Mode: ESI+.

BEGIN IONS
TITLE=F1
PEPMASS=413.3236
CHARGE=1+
57.070 199 C4H9+
69.070 37 C5H9+
71.086 179 C5H11+
81.070 107 C6H9+
82.073 27
83.086 38 C6H11+
85.101 124 C6H13+
89.060 118
93.070 49 C7H9+
95.086 78 C7H11+
97.101 36 C7H13+
107.086 30 C8H11+
109.102 42 C8H13+
121.065 225 C8H9O+
121.101 21 C9H13+
122.068 24
123.117 32 C9H15+
133.086 64
133.102 21 C10H13+
135.117 29 C10H15+
139.075 26 C8H11O2+
159.117 31 C12H15+
165.091 177
166.095 29
227.128 292
228.131 55
394.357 33
413.324 999 C22H46NaO5+ precursor
END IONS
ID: Ion formula probably C22H46NaO5+. Another ion of the same compound would help confirm this. Estimated probability 0.88. Elutes at 5.0 min.

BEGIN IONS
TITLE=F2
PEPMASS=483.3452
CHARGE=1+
57.070 353 C4H9+
59.050 69 C3H7O+
69.070 48 C5H9+
71.086 339 C5H11+
73.029 47 C3H5O2+
81.070 94 C6H9+
83.086 60 C6H11+
85.101 197 C6H13+
87.044 107 C4H7O2+
89.060 669
93.070 66 C7H9+
95.085 92 C7H11+
97.101 68 C7H13+
107.086 50 C8H11+
109.101 85 C8H13+
121.065 232 C8H9O+
123.117 49 C9H15+
125.096 53 C8H13O+
133.086 453
165.091 120 C10H13O2+
177.112 108
209.117 60 C12H17O3+
271.154 61
283.176 89
315.180 104
447.346 57
448.348 48
483.345 999 C29H48NaO4+ precursor
END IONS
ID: Ion formula probably C29H48NaO4+. Another ion of the same compound would help confirm this. Estimated probability 0.67. Elutes at 5.0 min.

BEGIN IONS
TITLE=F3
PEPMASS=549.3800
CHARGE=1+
57.034 23 C3H5O+
57.071 95 C4H9+
59.050 124 C3H7O+
67.055 26 C5H7+
71.086 118 C5H11+
83.086 26 C6H11+
85.101 59 C6H13+
87.044 57 C4H7O2+
89.060 137
93.070 20 C7H9+
95.086 63 C7H11+
97.101 26 C7H13+
101.060 61 C5H9O2+
107.086 27 C8H11+
109.065 23 C7H9O+
109.101 26 C8H13+
111.080 24 C7H11O+
115.075 68 C6H11O2+
119.086 50 C9H11+
124.087 70
133.086 44
199.096 25 C10H15O4+
201.112 356 C10H17O4+
215.128 26 C11H19O4+
245.139 24 C12H21O5+
289.048 21
333.192 99 C16H29O7+
549.377 999 C30H54NaO7+ precursor
END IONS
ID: Likely formula C30H54O7 ([M+Na]+, ion C30H54NaO7+). Another ion of the same compound would help confirm this. Estimated probability 0.83. Elutes at 5.1 min.

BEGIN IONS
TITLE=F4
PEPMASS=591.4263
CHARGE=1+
81.070 158 C6H9+
157.101 31
411.363 999 C29H47O+
412.366 316
429.373 54 C29H49O2+
END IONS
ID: Tentatively CCC(CCC(C)C1CCC2C3C(=O)C=C4CC(OC5OC(CO)C(O)C(O)C5O)CCC4(C)C3CCC12C)C(C)C or a related isomer (C35H58O7, [M+H]+). Class: Steroids and steroid derivatives. Estimated probability 0.67. Elutes at 5.1 min.
Ranked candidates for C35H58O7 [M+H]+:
- 67% CCC(CCC(C)C1CCC2C3C(=O)C=C4CC(OC5OC(CO)C(O)C(O)C5O)CCC4(C)C3CCC12C)C(C)C
- 33% not listed

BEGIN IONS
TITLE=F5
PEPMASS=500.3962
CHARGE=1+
57.070 520 C4H9+
71.086 402 C5H11+
85.101 313 C6H13+
87.044 56 C4H7O2+
89.060 999
90.063 33
93.070 88 C7H9+
99.117 32
121.065 815 C8H9O+
122.068 60
133.086 687
134.090 41
147.081 101 C10H11O+
165.091 544 C10H13O2+
166.095 43
177.112 106
209.118 230 C12H17O3+
227.128 57 C12H19O4+
271.154 36
289.252 115
315.180 943 C16H27O6+
316.184 154
333.279 120
447.349 46 C28H47O4+ (loss of 2 H2O + NH3)
483.369 114 C28H51O6+ (loss of NH3)
484.373 35
END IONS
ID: Tentatively CCCCCCCCCCCCc1ccc(OCCOCCOCCOCCOCCO)cc1 or a related isomer (C28H50O6, [M+NH4]+). Estimated probability 0.51. Elutes at 5.1 min.
Ranked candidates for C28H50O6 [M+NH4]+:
- 17% CCCCCCCCCCCCc1ccc(OCCOCCOCCOCCOCCO)cc1
- 5% CCCCCCCCCC(C)(C)c1ccc(OCCOCCOCCOCCOCCO)cc1 (in silico)
- 78% not listed

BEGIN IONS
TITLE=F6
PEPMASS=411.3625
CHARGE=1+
57.070 164 C4H9+
69.070 52 C5H9+
71.086 144 C5H11+
81.070 265 C6H9+
83.086 32 C6H11+
85.101 115 C6H13+
89.060 122
93.070 47 C7H9+
95.086 78 C7H11+
97.101 29 C7H13+
107.049 39 C7H7O+
107.086 37 C8H11+
109.101 43 C8H13+
121.065 189 C8H9O+
121.101 32 C9H13+
123.117 26 C9H15+
133.086 62
135.117 35 C10H15+
145.101 25 C11H13+
147.117 24 C11H15+
157.101 61 C12H13+
159.117 30 C12H15+
161.133 35 C12H17+
163.148 23 C12H19+
165.091 135
227.128 281
393.353 54 C29H45+ (loss of H2O)
411.363 999 C29H47O+ precursor
END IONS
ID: Ion formula probably C29H47O+. Estimated probability 0.54. Elutes at 5.1 min.
Ranked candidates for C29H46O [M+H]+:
- 34% Stigmasta-3,5-dien-7-one, CCC(CCC(C)C1CCC2C3C(=O)C=C4C=CCCC4(C)C3CCC12C)C(C)C
- 4% CCC(CCC(C)C1CCC2C3=CC=C4CC(O)C=CC4(C)C3CCC21C)C(C)C
- 62% not listed

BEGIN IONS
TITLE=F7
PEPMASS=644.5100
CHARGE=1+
55.055 351 C4H7+
57.070 412 C4H9+
59.050 824 C3H7O+
67.055 748 C5H7+
69.070 684 C5H9+
71.086 651 C5H11+
79.054 306 C6H7+
81.070 999 C6H9+
83.086 645 C6H11+
85.101 333 C6H13+
89.060 650
93.070 469 C7H9+
95.086 835 C7H11+
97.101 656 C7H13+
107.086 437 C8H11+
109.101 713 C8H13+
111.081 300 C7H11O+
121.101 370 C9H13+
125.096 412 C8H13O+
133.086 309
133.101 590 C10H13+
135.117 395 C10H15+
139.112 318 C9H15O+
155.107 340 C9H15O2+
161.133 308 C12H17+
169.123 346 C10H17O2+
173.117 301 C9H17O3+
277.216 326 C18H29O2+
END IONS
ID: Ion formula probably C36H70NO8+. Elutes at 5.1 min.

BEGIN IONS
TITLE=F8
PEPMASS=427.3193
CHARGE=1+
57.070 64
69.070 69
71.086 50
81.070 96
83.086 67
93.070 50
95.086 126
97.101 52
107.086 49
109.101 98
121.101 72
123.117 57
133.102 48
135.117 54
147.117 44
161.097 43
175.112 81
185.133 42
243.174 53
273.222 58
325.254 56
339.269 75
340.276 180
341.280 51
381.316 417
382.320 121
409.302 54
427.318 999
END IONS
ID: Losses from the precursor: CH2O2 to 381.316. Tentative formulas, best first: C28H43O3+ (score 0.57, explains 86%). Assuming C28H43O3+: peaks explained: 381.316 C27H41O+, 339.269 C24H35O+, 325.254 C23H33O+, 273.222 C19H29O+, 243.174 C17H23O+, 185.133 C14H17+, 175.112 C12H15O+, 161.097 C11H13O+, 147.117 C11H15+, 135.117 C10H15+, 133.102 C10H13+, 123.117 C9H15+, 121.101 C9H13+, 109.101 C8H13+, 107.086 C8H11+, 97.101 C7H13+, 95.086 C7H11+, 93.070 C7H9+, 83.086 C6H11+, 81.070 C6H9+, 71.086 C5H11+, 69.070 C5H9+, 57.070 C4H9+. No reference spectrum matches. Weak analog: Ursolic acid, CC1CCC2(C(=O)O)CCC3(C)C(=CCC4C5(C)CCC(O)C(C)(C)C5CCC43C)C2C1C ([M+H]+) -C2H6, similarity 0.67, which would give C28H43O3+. Elutes at 5.1 min.

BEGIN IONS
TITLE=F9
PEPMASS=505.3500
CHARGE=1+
57.070 66 C4H9+
67.055 17 C5H7+
69.070 32 C5H9+
71.086 63 C5H11+
81.070 44 C6H9+
83.086 42 C6H11+
85.101 27 C6H13+
87.044 29 C4H7O2+
89.060 60
93.069 25 C7H9+
95.086 58 C7H11+
97.065 14 C6H9O+
97.101 14 C7H13+
109.102 49 C8H13+
121.101 42 C9H13+
133.086 34
133.101 27 C10H13+
139.111 29 C9H15O+
165.091 15 C10H13O2+
185.117 33 C10H17O3+
199.095 14 C8H16NaO4+
201.112 115 C10H17O4+
225.110 218 C10H18NaO4+
289.164 60
337.163 14 C16H26NaO6+
447.347 17
465.335 37
505.350 999 C28H50NaO6+ precursor
END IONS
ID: Ion formula probably C28H50NaO6+. Estimated probability 0.58. Elutes at 5.1 min.

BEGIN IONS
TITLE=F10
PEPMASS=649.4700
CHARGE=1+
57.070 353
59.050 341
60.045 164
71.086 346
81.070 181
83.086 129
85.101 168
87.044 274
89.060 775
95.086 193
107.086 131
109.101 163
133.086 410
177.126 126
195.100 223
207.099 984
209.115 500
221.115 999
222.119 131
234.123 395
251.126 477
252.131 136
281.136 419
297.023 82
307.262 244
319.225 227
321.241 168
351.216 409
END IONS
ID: Small ions: 109.101 C8H13+, 107.086 C8H11+, 95.086 C7H11+, 89.060 C4H9O2+, 87.044 C4H7O2+, 85.101 C6H13+, 83.086 C6H11+, 81.070 C6H9+, 71.086 C5H11+, 60.045 C2H6NO+, 59.050 C3H7O+, 57.070 C4H9+. Formula: undetermined. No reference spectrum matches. Elutes at 5.1 min.

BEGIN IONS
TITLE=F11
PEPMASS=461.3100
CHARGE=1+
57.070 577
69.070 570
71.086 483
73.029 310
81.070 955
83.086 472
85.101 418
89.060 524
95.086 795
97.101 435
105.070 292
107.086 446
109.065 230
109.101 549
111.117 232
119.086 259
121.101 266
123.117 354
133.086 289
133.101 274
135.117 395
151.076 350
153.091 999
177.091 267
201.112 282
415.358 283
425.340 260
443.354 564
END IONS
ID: Small ions: 135.117 C10H15+, 133.101 C10H13+, 123.117 C9H15+, 121.101 C9H13+, 119.086 C9H11+, 111.117 C8H15+, 109.101 C8H13+, 107.086 C8H11+, 105.070 C8H9+, 97.101 C7H13+, 95.086 C7H11+, 89.060 C4H9O2+, 85.101 C6H13+, 83.086 C6H11+, 81.070 C6H9+, 73.029 C3H5O2+, 71.086 C5H11+, 69.070 C5H9+, 57.070 C4H9+. Tentative formulas, best first: C24H45O8+ (score 0.40, explains 91%). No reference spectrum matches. Elutes at 5.1 min.

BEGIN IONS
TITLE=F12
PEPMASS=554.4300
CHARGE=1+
57.070 393 C4H9+
59.050 62 C3H7O+
59.061 49
69.070 45 C5H9+
71.086 400 C5H11+
73.029 505 C3H5O2+
73.065 61 C4H9O+
81.070 52 C6H9+
85.101 278 C6H13+
87.044 71 C4H7O2+
88.039 38
89.060 999 C4H9O2+
95.086 45 C7H11+
97.102 54 C7H13+
99.117 44 C7H15+
101.071 128
103.039 42 C4H7O3+
105.034 41 C7H5O+
111.117 39
117.091 67 C6H13O2+
133.086 640 C6H13O3+
163.076 153 C10H11O2+
177.112 196 C8H17O4+
221.139 38
327.202 175 C14H31O8+
369.337 48
447.345 52
554.429 40 C28H60NO9+ precursor
END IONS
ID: Ion formula probably C28H60NO9+. A better scan would help confirm this. Estimated probability 0.56. Elutes at 5.1 min.
Ranked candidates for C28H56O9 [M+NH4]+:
- 14% CCCCCCCCCCCCCC(=O)OCCOCCOCCOCCOCCOCCOCCO
- 86% not listed

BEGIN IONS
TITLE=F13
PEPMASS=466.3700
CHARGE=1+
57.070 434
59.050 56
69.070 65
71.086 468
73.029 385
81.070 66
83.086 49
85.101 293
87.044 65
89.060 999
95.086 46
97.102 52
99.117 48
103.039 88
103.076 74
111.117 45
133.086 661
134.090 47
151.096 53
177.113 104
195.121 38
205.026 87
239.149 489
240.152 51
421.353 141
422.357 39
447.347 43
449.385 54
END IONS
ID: Small ions: 103.039 C4H7O3+, 97.102 C7H13+, 89.060 C4H9O2+, 87.044 C4H7O2+, 85.101 C6H13+, 81.070 C6H9+, 73.029 C3H5O2+, 71.086 C5H11+, 69.070 C5H9+, 59.050 C3H7O+, 57.070 C4H9+. Formula: undetermined. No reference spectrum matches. Elutes at 5.1 min.

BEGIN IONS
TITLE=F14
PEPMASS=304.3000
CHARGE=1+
57.070 66 C4H9+
58.066 42 C3H8N+
71.013 22
71.086 49 C5H11+
80.050 169 C5H6N+
81.053 7
81.070 6
85.101 29 C6H13+
89.024 112
89.060 57
90.977 9
91.054 105 C7H7+
95.085 17 C7H11+
107.070 52
113.060 33
145.086 27
212.238 58 C14H30N+ (loss of C7H8)
213.241 15
304.300 999 C21H38N+ precursor
END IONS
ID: Likely Cetylpyridinium, CCCCCCCCCCCCCCCC[n+]1ccccc1 or a close isomer (C21H38N, [M]+). Estimated probability 0.82. Elutes at 5.1 min.
Ranked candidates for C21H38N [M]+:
- 82% Cetylpyridinium, CCCCCCCCCCCCCCCC[n+]1ccccc1
- 18% not listed

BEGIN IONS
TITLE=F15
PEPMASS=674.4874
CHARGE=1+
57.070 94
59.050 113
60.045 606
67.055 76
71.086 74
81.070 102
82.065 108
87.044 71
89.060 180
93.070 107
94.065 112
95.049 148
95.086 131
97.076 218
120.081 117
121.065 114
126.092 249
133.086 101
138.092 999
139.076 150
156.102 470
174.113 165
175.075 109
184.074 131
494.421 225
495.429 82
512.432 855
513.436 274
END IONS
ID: Small ions: 156.102 C8H14NO2+, 126.092 C7H12NO+, 120.081 C8H10N+, 97.076 C5H9N2+, 95.086 C7H11+, 94.065 C6H8N+, 93.070 C7H9+, 89.060 C4H9O2+, 87.044 C4H7O2+, 82.065 C5H8N+, 81.070 C6H9+, 71.086 C5H11+, 67.055 C5H7+, 60.045 C2H6NO+, 59.050 C3H7O+, 57.070 C4H9+. Formula: undetermined. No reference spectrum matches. Elutes at 5.1 min.

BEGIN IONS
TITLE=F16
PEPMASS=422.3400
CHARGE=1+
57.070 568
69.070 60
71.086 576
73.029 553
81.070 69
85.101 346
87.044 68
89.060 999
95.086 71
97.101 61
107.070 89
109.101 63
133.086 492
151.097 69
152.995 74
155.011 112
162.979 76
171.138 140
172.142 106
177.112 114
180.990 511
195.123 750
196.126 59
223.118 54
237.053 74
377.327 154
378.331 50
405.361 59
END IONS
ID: Small ions: 109.101 C8H13+, 107.070 C4H11O3+, 97.101 C7H13+, 95.086 C7H11+, 89.060 C4H9O2+, 87.044 C4H7O2+, 85.101 C6H13+, 81.070 C6H9+, 73.029 C3H5O2+, 71.086 C5H11+, 69.070 C5H9+, 57.070 C4H9+. Formula: undetermined. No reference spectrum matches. Elutes at 5.1 min.

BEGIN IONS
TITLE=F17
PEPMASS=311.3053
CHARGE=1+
55.055 89 C4H7+
57.070 290 C4H9+
67.055 34
69.070 196 C5H9+
71.086 198 C5H11+
73.029 165
81.070 147 C6H9+
83.086 229 C6H11+
85.102 135 C6H13+
89.060 185
93.070 35
95.086 160 C7H11+
97.101 160 C7H13+
107.086 82 C8H11+
109.101 116 C8H13+
111.117 41 C8H15+
121.101 86 C9H13+
125.096 35
133.086 113
135.117 94 C10H15+
139.112 43 C9H15O+
149.133 87 C11H17+
268.300 999 C18H38N+ (loss of HNCO)
269.303 224
270.279 344 C17H36NO+ (loss of C2H3N)
270.315 86
271.283 79
293.212 34
END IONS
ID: Ion formula C19H39N2O+; adduct and structure open. A better scan would help confirm this. Estimated probability 0.93. Elutes at 5.1 min.

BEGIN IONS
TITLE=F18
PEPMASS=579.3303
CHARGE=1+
55.018 59 C3H3O+
57.070 56 C4H9+
101.024 40
134.984 38
145.005 68 C5H6O3P+
152.995 187 C3H6O5P+
162.979 189 C4H4O5P+
180.990 979 C4H6O6P+
181.993 34
188.995 45 C6H6O5P+
191.011 64 C6H8O5P+
207.006 50 C6H8O6P+
216.990 105 C7H6O6P+
219.006 167 C7H8O6P+
235.001 570 C7H8O7P+
236.004 31
237.053 145 C8H14O6P+
244.985 212 C8H6O7P+
262.995 999 C8H8O8P+
263.999 80
275.068 37
293.115 59 C12H22O6P+
319.058 192
375.121 81
393.132 58 C16H26O9P+
449.194 95 C20H34O9P+
END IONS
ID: Likely formula C28H51O10P ([M+H]+, ion C28H52O10P+). Estimated probability 0.86. Elutes at 5.1 min.
Ranked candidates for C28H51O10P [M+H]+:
- 18% CCCCOC(=O)CC(C(=O)OCCCC)P(=O)(OCCCC)C(CC(=O)OCCCC)C(=O)OCCCC (in silico)
- 82% not listed

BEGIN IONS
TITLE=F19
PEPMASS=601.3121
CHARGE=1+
177.029 117 C4H11NaO4P+
179.068 434 C8H12NaO3+
180.072 31
213.029 114 C7H11NaO4P+
215.044 42 C7H13NaO4P+
231.040 25
241.023 32 C8H11NaO5P+
259.034 463 C8H13NaO6P+
260.038 32
287.102 44 C11H21NaO5P+
315.096 722 C12H21NaO6P+
316.100 87
369.109 43 C15H23NaO7P+
397.103 25
425.171 23
427.187 26
443.182 68 C19H33NaO8P+
471.176 72 C20H33NaO9P+
499.243 174
500.247 46
501.256 28
527.238 152 C24H41NaO9P+ (loss of C4H10O)
528.244 39
545.249 103 C24H43NaO10P+ (loss of C4H8)
546.253 27
601.312 999 C28H51NaO10P+ precursor
END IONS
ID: Likely formula C28H51O10P ([M+Na]+, ion C28H51NaO10P+). Estimated probability 0.84. Elutes at 5.1 min.

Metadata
Organism or sample type: Homo sapiens
MS platform: Q Exactive
This injection: time: day 2; extract: ethanol-water (9:1); method: C18 reverse phase, positive ESI, Q Exactive; material: feces
Repository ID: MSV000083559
